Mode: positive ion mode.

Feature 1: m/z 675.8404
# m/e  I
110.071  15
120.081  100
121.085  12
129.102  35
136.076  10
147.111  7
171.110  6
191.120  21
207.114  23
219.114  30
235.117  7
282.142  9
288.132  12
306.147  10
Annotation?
Small ions: 136.076 C8H10NO+, 120.081 C8H10N+, 110.071 C5H8N3+. Possible markers: 120.081 (phenylalanine immonium). tR 3.5 min.

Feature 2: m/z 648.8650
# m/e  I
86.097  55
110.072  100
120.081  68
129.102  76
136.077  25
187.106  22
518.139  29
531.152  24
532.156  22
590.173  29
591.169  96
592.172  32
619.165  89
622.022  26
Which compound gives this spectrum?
Small ions: 136.077 C8H10NO+, 120.081 C8H10N+, 110.072 C5H8N3+, 86.097 C5H12N+. Possible markers: 136.077 (tyrosine immonium), 120.081 (phenylalanine immonium), 110.072 (histidine immonium). tR 4.2 min.

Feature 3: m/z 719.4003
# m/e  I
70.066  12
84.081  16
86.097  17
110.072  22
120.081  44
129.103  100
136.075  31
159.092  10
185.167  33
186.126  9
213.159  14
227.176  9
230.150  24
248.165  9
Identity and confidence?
Small ions: 159.092 C10H11N2+, 129.103 C6H13N2O+, 120.081 C8H10N+, 110.072 C5H8N3+, 86.097 C5H12N+, 84.081 C5H10N+, 70.066 C4H8N+. Possible markers: 120.081 (phenylalanine immonium), 110.072 (histidine immonium), 86.097 (leucine or isoleucine immonium). tR 3.9 min.

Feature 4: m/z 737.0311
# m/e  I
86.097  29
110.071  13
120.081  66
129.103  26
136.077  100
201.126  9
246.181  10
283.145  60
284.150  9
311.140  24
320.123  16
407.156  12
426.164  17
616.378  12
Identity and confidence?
Small ions: 136.077 C8H10NO+, 129.103 C6H13N2O+, 120.081 C8H10N+, 110.071 C5H8N3+, 86.097 C5H12N+. Possible markers: 136.077 (tyrosine immonium), 120.081 (phenylalanine immonium), 86.097 (leucine or isoleucine immonium). tR 3.7 min.

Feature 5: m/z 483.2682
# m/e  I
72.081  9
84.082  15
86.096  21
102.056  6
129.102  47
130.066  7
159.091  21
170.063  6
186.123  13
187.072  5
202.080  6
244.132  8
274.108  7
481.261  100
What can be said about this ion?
Small ions: 86.096 C5H12N+, 72.081 C4H10N+. Possible markers: 86.096 (leucine or isoleucine immonium). tR 3.1 min.

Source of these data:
Sample origin: Mus musculus
Acquired on: impact
Preparation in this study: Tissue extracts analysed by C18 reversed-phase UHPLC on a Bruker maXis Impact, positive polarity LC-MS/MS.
Method: C18 RP-UHPLC positive maXis Impact
Material: vagina
Tags: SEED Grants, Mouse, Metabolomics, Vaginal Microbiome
